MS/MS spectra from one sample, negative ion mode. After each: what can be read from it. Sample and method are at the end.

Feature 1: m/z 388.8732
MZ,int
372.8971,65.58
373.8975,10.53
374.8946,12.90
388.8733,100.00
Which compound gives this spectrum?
Likely inorganic or metal-containing ion. This scan alone may not settle the call. Estimated probability 0.78.

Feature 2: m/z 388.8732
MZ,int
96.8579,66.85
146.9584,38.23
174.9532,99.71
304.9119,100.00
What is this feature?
Likely inorganic or metal-containing ion. Estimated probability 0.80. Energy setting: 30.

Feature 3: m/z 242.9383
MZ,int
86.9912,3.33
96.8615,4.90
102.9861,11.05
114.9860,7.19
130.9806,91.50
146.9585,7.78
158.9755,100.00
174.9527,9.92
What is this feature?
Likely inorganic or metal-containing ion. Estimated probability 0.80. Energy setting: 30.

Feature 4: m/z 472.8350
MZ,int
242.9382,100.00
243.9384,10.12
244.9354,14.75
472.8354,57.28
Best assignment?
Likely inorganic or metal-containing ion. Estimated probability 0.80.

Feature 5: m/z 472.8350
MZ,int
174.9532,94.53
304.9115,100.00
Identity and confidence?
Likely inorganic or metal-containing ion. This scan alone may not settle the call. Estimated probability 0.78. Energy setting: 30.

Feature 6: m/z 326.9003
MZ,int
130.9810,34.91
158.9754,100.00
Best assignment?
Likely inorganic or metal-containing ion. Estimated probability 0.80. Energy setting: 30.

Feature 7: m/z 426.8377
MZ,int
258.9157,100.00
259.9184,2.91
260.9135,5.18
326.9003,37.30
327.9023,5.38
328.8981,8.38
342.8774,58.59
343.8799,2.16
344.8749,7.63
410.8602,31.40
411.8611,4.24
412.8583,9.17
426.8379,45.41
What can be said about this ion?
Likely inorganic or metal-containing ion. Estimated probability 0.80.

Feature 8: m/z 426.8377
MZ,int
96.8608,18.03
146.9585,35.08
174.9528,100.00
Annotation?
Likely inorganic or metal-containing ion. This scan alone may not settle the call. Estimated probability 0.78. Energy setting: 30.

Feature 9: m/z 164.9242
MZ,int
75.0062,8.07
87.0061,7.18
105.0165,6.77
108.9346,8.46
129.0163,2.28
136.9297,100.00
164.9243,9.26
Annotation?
Likely inorganic or metal-containing ion. Estimated probability 0.80. Energy setting: 30.

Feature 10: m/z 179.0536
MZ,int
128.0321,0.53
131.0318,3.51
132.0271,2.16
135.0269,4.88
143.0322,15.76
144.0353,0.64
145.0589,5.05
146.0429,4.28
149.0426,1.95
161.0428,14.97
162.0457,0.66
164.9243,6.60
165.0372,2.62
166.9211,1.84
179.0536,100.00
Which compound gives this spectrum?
Mass differences fit H2O to 161.0428, CH2O to 149.0426, 2 H2O to 143.0322.

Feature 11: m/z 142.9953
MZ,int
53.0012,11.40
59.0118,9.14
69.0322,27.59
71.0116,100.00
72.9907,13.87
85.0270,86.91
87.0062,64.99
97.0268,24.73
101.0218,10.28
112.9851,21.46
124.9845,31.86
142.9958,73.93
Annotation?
Mass differences fit H2O to 124.9845, CH2O to 112.9851. Energy setting: 30.

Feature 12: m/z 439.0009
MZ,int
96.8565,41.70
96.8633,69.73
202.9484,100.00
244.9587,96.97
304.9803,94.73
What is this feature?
Likely inorganic or metal-containing ion. Estimated probability 0.80. Energy setting: 30.

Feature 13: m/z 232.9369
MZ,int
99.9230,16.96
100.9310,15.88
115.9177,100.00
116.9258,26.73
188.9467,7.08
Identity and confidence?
Likely inorganic or metal-containing ion. Estimated probability 0.80. Energy setting: 30.

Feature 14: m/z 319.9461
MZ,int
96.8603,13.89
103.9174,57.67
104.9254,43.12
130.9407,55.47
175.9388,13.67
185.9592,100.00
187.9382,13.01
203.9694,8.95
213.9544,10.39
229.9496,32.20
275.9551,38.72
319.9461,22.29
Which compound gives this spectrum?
Likely inorganic or metal-containing ion. Estimated probability 0.80. Energy setting: 30.

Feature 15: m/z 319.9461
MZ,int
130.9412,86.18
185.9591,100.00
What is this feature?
Likely inorganic or metal-containing ion. This scan alone may not settle the call. Estimated probability 0.78. Energy setting: 30.

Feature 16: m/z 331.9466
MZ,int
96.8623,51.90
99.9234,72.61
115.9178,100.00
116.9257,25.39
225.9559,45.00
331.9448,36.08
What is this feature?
Likely inorganic or metal-containing ion. Estimated probability 0.80. Energy setting: 30.
